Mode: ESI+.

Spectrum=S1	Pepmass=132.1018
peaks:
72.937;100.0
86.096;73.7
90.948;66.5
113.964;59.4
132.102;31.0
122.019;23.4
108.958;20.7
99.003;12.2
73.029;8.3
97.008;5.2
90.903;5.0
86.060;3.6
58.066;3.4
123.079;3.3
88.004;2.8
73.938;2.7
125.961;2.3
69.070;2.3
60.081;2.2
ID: Composition C6H14NO2+; not identified further. Much of the strong signal is not assigned to this ion. Retention 0.7 min.

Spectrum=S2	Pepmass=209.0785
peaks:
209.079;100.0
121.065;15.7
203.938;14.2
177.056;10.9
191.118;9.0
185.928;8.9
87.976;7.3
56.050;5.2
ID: Composition C9H14NaO4+; not identified further. Another ion of the same compound would help confirm this. Retention 0.7 min.

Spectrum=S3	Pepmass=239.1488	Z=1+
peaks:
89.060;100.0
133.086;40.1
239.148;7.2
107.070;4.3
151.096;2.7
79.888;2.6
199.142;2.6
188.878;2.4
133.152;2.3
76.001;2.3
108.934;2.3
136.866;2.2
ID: Likely pentaethylene glycol, OCCOCCOCCOCCOCCO (C10H22O6, [M+H]+). Retention 0.7 min.
Ranked candidates for C10H22O6 [M+H]+: pentaethylene glycol, OCCOCCOCCOCCOCCO: 88%; something else: 12%
Fragment ions: 239.148: C10H23O6+ precursor; 133.086: C6H13O3+ (piece *CCOCCOCCO); 107.070: C4H11O3+ (piece *OCCOCCO); 89.060: C4H9O2+ (piece *CCOCCO)

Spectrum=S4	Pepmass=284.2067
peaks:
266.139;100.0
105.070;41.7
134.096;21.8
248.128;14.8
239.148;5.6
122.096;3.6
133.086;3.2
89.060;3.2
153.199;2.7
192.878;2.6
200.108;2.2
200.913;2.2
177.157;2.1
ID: Composition C12H30NO6+; not identified further. A better scan would help confirm this. Much of the strong signal is not assigned to this ion. Retention 0.7 min.

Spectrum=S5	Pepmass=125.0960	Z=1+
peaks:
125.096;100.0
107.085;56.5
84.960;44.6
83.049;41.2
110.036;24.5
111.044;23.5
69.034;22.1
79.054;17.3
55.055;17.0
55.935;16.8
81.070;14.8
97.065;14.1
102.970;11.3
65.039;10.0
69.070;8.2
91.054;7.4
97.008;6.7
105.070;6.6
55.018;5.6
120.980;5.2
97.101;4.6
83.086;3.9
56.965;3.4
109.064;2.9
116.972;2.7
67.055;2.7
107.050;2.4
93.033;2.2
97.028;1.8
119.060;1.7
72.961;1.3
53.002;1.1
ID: Ion C8H13O+, likely [M+H]+ of C8H12O; structure open. Retention 0.8 min.
Fragment ions: 125.096: C8H13O+ precursor; 109.064: C7H9O+ loss of CH4; 107.085: C8H11+ loss of H2O; 97.101: C7H13+ loss of CO; 97.065: C6H9O+ loss of C2H4; 91.054: C7H7+ loss of CH6O; 83.086: C6H11+ loss of C2H2O; 83.049: C5H7O+ loss of C3H6; 81.070: C6H9+ loss of C2H4O; 79.054: C6H7+ loss of C2H6O; 69.070: C5H9+ loss of C3H4O; 69.034: C4H5O+ loss of C4H8; 67.055: C5H7+ loss of C3H6O; 65.039: C5H5+ loss of C3H8O; 55.055: C4H7+ loss of C4H6O; 55.018: C3H3O+ loss of C5H10

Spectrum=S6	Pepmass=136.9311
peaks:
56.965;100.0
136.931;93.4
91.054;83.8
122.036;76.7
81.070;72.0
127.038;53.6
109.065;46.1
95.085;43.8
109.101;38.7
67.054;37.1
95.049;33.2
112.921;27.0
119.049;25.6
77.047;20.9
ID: Precursor loses HPO3 to 56.965. Retention 0.8 min.

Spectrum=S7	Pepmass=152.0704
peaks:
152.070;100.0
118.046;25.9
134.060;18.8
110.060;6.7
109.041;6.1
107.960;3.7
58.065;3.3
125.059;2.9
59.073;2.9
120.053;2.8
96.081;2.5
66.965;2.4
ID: Composition C8H10NO2+; not identified further. Retention 0.8 min.

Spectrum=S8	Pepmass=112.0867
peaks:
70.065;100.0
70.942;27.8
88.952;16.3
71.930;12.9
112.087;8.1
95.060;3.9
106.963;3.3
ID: Ion C5H10N3+, likely [M+H]+ of C5H9N3; structure open. Retention 0.8 min.
Ranked candidates for C5H9N3 [M+H]+: 2,5-dihydropyrrole-1-carboximidamide, N=C(N)N1CC=CC1: 35%; pyrrolidin-2-ylcyanamide, N#CNC1CCCN1: 23%; something else: 42%
Fragment ions: 112.087: C5H10N3+ precursor; 70.065: C4H8N+ loss of CH2N2

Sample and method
Source given for the study: environmental samples
Instrument: Q Exactive
Preparation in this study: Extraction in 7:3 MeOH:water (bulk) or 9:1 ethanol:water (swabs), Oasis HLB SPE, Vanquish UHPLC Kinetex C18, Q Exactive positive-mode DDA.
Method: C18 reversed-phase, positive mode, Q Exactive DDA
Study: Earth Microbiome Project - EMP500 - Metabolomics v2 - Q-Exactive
